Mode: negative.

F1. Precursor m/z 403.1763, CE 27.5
{403.177 | 1000 <precursor>; 388.153 | 456 <C21H24O7-•>; 297.077 | 240; 341.102 | 232; 373.129 | 211 <C20H21O7->; 326.080 | 198; 312.101 | 191 <C18H16O5-•>; 371.150 | 187 <C21H23O6->; 281.082 | 166; 327.125 | 161 <C19H19O5->}
ID: Tentatively COc1cc2c(c(O)c1OC)-c1c(cc(O)c(OC)c1OC)CC(C)C(C)(O)C2 or a related isomer (C22H28O7, [M-H]-). Estimated probability 0.50.

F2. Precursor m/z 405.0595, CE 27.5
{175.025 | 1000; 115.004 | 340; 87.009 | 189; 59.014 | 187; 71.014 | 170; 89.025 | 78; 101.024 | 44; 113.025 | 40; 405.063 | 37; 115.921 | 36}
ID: Small ions: 115.004 C4H3O4-, 89.025 C3H5O3-, 87.009 C3H3O3-, 71.014 C3H3O2-, 59.014 C2H3O2-.

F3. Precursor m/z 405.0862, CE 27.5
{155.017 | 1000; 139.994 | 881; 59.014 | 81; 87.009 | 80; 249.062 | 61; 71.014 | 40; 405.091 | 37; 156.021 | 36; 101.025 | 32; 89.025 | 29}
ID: Tentative formulas, best first: C16H21O10S-, score 0.69. If right, neutral C16H22O10S, [M-H]-. Assuming C16H21O10S-: peaks explained: 249.062 C9H13O8-, 155.017 C7H7O2S-, 87.009 C3H3O3-, 71.014 C3H3O2-, 59.014 C2H3O2-.

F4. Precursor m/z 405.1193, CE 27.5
{135.009 | 1000; 153.020 | 803 <C7H5O4->; 91.019 | 389; 109.030 | 261 <C6H5O2->; 297.062 | 121 <C13H13O8->; 243.066 | 112 <C14H11O4->; 405.120 | 83 <precursor>; 137.025 | 37; 175.040 | 35; 154.023 | 33}
ID: Tentatively O=C(OCc1ccccc1)c1ccc(OC2OC(CO)C(O)C(O)C2O)cc1O or a related isomer (C20H22O9, [M-H]-). Estimated probability 0.52.
Chance of each structure for C20H22O9 [M-H]-: 30% O=C(OCc1ccccc1)c1c(O)cccc1OC1OC(CO)C(O)C(O)C1O | 3% O=C(OCc1ccccc1)c1ccc(OC2OC(CO)C(O)C(O)C2O)cc1O | 3% trichocarpin, O=C(OCc1ccccc1)c1cc(O)ccc1OC1OC(CO)C(O)C(O)C1O | 64% other

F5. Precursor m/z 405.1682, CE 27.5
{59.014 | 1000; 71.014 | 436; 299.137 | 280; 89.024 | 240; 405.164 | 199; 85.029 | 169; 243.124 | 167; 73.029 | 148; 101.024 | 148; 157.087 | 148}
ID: Small ions: 157.087 C8H13O3-, 101.024 C4H5O3-, 89.024 C3H5O3-, 85.029 C4H5O2-, 73.029 C3H5O2-, 71.014 C3H3O2-, 59.014 C2H3O2-. Often a marker: 89.024 (lactate); isomers are possible.

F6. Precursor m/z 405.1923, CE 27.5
{405.192 | 1000 <precursor>; 152.012 | 957 <C7H4O4-•>; 167.035 | 943 <C8H7O4->; 390.168 | 461 <C21H26O7-•>; 125.025 | 204 <C6H5O3->; 165.056 | 187 <C9H9O3->; 153.020 | 138 <C7H5O4->; 179.071 | 116 <C10H11O3->; 137.025 | 107 <C7H5O3->; 164.048 | 107 <C9H8O3-•>}
ID: Tentatively Kadsuphilin J, COc1cc(CC(C)C(C)C(O)c2cc(O)c(OC)c(OC)c2)cc(O)c1OC or a related isomer (C22H30O7, [M-H]-). Class: Dibenzylbutane lignans. Estimated probability 0.51.
Chance of each structure for C22H30O7 [M-H]-: 31% Kadsuphilin J, COc1cc(CC(C)C(C)C(O)c2cc(O)c(OC)c(OC)c2)cc(O)c1OC | 69% other

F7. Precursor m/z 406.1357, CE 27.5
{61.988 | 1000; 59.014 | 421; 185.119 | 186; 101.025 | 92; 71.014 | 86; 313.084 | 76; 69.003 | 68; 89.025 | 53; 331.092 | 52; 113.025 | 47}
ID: Small ions: 101.025 C4H5O3-, 89.025 C3H5O3-, 71.014 C3H3O2-, 59.014 C2H3O2-.

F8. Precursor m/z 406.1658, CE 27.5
{143.046 | 1000 <C5H7N2O3->; 128.036 | 761 <C5H6NO3->; 272.089 | 471 <C10H14N3O6->; 71.014 | 436 <C3H3O2->; 254.078 | 434 <C10H12N3O5->; 406.166 | 431 <precursor>; 59.014 | 378 <C2H3O2->; 101.025 | 332 <C4H5O3->; 74.025 | 293 <C2H4NO2->; 210.089 | 288 <C9H12N3O3->}
ID: Tentatively CCCCCC(O)SCC(NC(=O)CCC(N)C(=O)O)C(=O)NCC(=O)O or a related isomer (C16H29N3O7S, [M-H]-). Class: Carboxylic acids and derivatives. Estimated probability 0.52.

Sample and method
Species named by the depositors: Schisandra chinensis
Acquired on: Q Exactive
Study: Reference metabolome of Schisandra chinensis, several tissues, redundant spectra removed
